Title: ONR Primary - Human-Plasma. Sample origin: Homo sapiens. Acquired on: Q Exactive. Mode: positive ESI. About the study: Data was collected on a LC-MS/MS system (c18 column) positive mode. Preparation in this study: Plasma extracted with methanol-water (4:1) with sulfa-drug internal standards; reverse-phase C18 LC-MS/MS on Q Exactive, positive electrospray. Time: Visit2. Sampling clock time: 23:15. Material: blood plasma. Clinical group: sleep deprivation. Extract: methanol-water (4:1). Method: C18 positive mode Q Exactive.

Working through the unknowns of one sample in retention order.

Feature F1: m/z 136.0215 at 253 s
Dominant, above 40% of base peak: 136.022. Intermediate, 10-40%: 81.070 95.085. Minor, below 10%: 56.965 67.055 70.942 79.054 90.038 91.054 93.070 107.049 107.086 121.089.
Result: Ion formula probably C7H6NS+.

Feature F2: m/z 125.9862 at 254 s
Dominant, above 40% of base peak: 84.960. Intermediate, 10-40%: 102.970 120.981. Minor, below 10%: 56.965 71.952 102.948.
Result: Probably not a sample metabolite as such: calcium adduct ion, CaC3H4NO2+. Estimated probability 0.65.

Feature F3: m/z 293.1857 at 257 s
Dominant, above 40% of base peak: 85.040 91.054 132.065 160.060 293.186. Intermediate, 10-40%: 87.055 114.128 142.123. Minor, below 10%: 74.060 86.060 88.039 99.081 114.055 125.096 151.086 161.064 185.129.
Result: Small ions: 151.086 C8H11N2O+, 142.123 C8H16NO+, 132.065 C5H10NO3+, 125.096 C8H13O+, 114.128 C7H16N+, 114.055 C5H8NO2+, 99.081 C6H11O+, 91.054 C7H7+, 87.055 C3H7N2O+, 86.060 C4H8NO+, 85.040 C3H5N2O+. No confident formula. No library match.

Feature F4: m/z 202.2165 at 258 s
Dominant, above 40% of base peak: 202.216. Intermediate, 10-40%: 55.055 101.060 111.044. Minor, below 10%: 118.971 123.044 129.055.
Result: Ion formula probably C12H28NO+.

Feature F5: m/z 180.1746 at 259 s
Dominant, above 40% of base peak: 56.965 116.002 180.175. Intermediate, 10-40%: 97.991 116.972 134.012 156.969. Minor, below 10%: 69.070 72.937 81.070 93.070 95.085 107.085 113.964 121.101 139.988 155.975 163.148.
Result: The ion is C12H22N+. May be an in-source fragment. Much of the strong signal is not assigned to this ion.

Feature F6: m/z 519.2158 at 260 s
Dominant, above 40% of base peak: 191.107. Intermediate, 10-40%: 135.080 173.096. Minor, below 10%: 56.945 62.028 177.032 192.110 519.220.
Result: Ranked ion formulas (unconfirmed): C26H35N2O7S+ (87% of fragment height). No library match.

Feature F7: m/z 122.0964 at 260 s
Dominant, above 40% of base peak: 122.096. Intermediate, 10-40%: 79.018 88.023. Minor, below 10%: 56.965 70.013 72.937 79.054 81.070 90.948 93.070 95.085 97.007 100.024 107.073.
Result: The ion is C8H12N+.

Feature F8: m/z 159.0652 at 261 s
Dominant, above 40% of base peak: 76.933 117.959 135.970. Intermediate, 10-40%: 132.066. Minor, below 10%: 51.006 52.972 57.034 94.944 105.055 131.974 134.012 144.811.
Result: Likely inorganic or metal-containing ion. Estimated probability 0.80.

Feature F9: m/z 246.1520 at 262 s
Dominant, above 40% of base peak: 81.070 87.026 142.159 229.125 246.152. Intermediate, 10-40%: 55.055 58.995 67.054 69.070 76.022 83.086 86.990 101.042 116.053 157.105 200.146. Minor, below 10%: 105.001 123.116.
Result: Likely 2-octyl-1,3-thiazolidine-4-carboxylic acid, CCCCCCCCC1NC(C(=O)O)CS1 (C12H23NO2S, [M+H]+). Likely class: Carboxylic acids and derivatives. Estimated probability 0.70.
Chance of each structure for C12H23NO2S [M+H]+: 2-octyl-1,3-thiazolidine-4-carboxylic acid, CCCCCCCCC1NC(C(=O)O)CS1 (70%); none of these (30%)
Fragment ions: 246.152 C12H24NO2S+ precursor; 229.125 C12H21O2S+; 200.146 C11H22NS+; 157.105 C9H17S+; 142.159 C9H20N+; 123.116 C9H15+; 116.053 C5H10NS+; 105.001 C3H5O2S+; 101.042 C5H9S+; 87.026 C4H7S+; 86.990 C3H3OS+; 83.086 C6H11+; 81.070 C6H9+; 76.022 C2H6NS+; 69.070 C5H9+; 67.054 C5H7+; 58.995 C2H3S+; 55.055 C4H7+

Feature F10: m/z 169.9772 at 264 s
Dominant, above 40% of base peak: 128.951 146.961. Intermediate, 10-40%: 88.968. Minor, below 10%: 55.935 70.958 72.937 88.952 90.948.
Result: Likely inorganic or metal-containing ion. Estimated probability 0.80.

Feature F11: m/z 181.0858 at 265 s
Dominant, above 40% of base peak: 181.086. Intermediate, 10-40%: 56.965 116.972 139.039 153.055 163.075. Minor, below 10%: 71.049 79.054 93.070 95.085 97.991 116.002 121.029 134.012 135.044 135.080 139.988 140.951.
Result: Ion C10H13O3+, likely [M+H]+ of C10H12O3; structure open. Estimated probability 0.77.
Chance of each structure for C10H12O3 [M+H]+: 1-(2,4-Dihydroxyphenyl)-1-butanone, CCCC(=O)c1ccc(O)cc1O (7%); 4-hydroxy-6-[(E)-pent-1-enyl]pyran-2-one, CCCC=Cc1cc(O)cc(=O)o1 (5%); none of these (88%)
Fragment ions: 181.086 C10H13O3+ precursor; 163.075 C10H11O2+; 153.055 C8H9O3+; 139.039 C7H7O3+; 135.080 C9H11O+; 135.044 C8H7O2+; 121.029 C7H5O2+; 95.085 C7H11+; 93.070 C7H9+; 79.054 C6H7+; 71.049 C4H7O+

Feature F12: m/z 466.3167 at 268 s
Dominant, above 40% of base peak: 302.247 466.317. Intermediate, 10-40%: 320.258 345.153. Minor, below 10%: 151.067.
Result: [M+H]+ of C26H43NO6; a weak lead is glycocholic acid, CC(CCC(=O)NCC(=O)O)C1CCC2C3C(O)CC4CC(O)CCC4(C)C3CC(O)C12C or something close to it. A better scan would help confirm this. Estimated probability 0.54.
Chance of each structure for C26H43NO6 [M+H]+: glycocholic acid, CC(CCC(=O)NCC(=O)O)C1CCC2C3C(O)CC4CC(O)CCC4(C)C3CC(O)C12C (7%); CC(CCC(=O)NCC(=O)O)C1CCC2C3CC(O)C4C(O)CCCC4(C)C3CC(O)C12C (6%); CC(CCC=O)C1CCC2C3C(O)CC4CC(O)(NCC(=O)O)CCC4(C)C3CC(O)C12C (6%); CC(CCC(=O)NCC(=O)O)C1CCC2C3(O)CCC4CC(O)CCC4(C)C3CC(O)C12C (5%); CC(CCC(=O)O)C1CCC2C3C(O)CC4CC(OC(=O)CN)CCC4(C)C3CC(O)C12C (5%); none of these (71%)
Fragment ions: 466.317 C26H44NO6+ precursor; 320.258 C20H34NO2+; 302.247 C20H32NO+

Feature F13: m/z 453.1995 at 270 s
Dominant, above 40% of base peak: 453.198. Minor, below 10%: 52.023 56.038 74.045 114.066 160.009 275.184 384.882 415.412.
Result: Ion formula probably C23H30N2NaO6+. A better scan would help confirm this.

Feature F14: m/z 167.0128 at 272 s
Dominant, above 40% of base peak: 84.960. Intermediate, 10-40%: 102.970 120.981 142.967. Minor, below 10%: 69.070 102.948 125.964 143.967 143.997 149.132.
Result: Likely inorganic or metal-containing ion. Estimated probability 0.80.

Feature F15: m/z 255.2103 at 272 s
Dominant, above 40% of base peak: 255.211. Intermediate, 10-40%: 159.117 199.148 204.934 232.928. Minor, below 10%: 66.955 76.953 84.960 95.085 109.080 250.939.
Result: The ion is C19H27+. A better scan would help confirm this.

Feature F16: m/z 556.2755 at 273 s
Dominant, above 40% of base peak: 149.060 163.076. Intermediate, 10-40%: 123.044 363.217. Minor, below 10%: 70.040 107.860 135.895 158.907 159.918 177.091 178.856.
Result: Ion C27H42NO11+, likely [M+NH4]+ of C27H38O11; structure open. Estimated probability 0.87.
Fragment ions: 363.217 C21H31O5+; 177.091 C11H13O2+; 163.076 C10H11O2+; 149.060 C9H9O2+; 123.044 C7H7O2+

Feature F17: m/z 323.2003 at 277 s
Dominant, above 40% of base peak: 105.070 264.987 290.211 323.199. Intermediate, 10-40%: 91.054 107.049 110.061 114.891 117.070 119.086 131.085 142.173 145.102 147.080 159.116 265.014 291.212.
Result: The ion is C22H27O2+. A better scan would help confirm this. Estimated probability 0.97.
Fragment ions: 323.199 C22H27O2+ precursor; 159.116 C12H15+; 147.080 C10H11O+; 145.102 C11H13+; 131.085 C10H11+; 119.086 C9H11+; 117.070 C9H9+; 107.049 C7H7O+; 105.070 C8H9+; 91.054 C7H7+

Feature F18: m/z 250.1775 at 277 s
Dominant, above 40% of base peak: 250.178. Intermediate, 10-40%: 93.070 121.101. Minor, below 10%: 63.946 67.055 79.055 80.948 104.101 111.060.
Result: Ion C13H25NNaO2+, likely [M+Na]+ of C13H25NO2; structure open. Likely class: Fatty Acyls. This ion alone may not settle the call. Estimated probability 0.76.
Fragment ions: 250.178 C13H25NNaO2+ precursor; 121.101 C9H13+; 93.070 C7H9+; 79.055 C6H7+; 67.055 C5H7+

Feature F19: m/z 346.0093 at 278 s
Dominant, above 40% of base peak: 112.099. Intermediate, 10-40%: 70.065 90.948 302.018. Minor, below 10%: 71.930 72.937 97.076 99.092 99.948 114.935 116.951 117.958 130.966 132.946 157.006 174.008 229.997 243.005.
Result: Probably not a sample metabolite as such: iron adduct ion, FeC10H14N2O8+. Estimated probability 0.67.

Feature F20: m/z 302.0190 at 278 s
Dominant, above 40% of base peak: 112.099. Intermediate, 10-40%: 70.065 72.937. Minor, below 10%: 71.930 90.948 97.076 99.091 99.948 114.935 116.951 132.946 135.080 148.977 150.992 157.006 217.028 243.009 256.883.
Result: Small ions: 99.091 C5H11N2+, 70.065 C4H8N+. No confident formula. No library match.

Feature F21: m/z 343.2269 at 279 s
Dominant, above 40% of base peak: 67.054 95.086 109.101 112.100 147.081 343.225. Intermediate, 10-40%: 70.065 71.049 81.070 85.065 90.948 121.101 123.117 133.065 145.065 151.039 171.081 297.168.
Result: Small ions: 123.117 C9H15+, 121.101 C9H13+, 109.101 C8H13+, 95.086 C7H11+, 85.065 C5H9O+, 81.070 C6H9+, 71.049 C4H7O+, 70.065 C4H8N+, 67.054 C5H7+. No confident formula. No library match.

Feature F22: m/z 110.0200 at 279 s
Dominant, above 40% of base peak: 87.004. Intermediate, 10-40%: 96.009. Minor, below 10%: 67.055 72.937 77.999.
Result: Probably not a sample metabolite as such: magnesium adduct ion, MgC2H4N3O+. A better scan would help confirm this. Estimated probability 0.90.

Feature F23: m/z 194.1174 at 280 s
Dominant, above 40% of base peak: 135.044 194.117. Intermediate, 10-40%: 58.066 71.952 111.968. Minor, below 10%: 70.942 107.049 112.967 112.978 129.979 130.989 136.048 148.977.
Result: Ion C11H16NO2+, likely [M]+ of C11H16NO2; structure open. Estimated probability 0.81.
Chance of each structure for C11H16NO2 [M]+: (4-carboxyphenyl)methyl-trimethylazanium, C[N+](C)(C)Cc1ccc(C(=O)O)cc1 (48%); (3-carboxyphenyl)methyl-trimethylazanium, C[N+](C)(C)Cc1cccc(C(=O)O)c1 (3%); none of these (49%)
Fragment ions: 194.117 C11H16NO2+ precursor; 135.044 C8H7O2+; 107.049 C7H7O+; 58.066 C3H8N+

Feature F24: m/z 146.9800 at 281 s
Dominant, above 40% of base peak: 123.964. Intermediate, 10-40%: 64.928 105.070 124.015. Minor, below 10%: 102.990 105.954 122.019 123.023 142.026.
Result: Likely inorganic or metal-containing ion. A better scan would help confirm this. Estimated probability 0.77.

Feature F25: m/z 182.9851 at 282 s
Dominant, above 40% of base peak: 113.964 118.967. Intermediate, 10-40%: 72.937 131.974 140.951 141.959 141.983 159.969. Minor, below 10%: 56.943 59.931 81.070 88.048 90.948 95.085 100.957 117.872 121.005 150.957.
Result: Likely inorganic or metal-containing ion. Estimated probability 0.80.
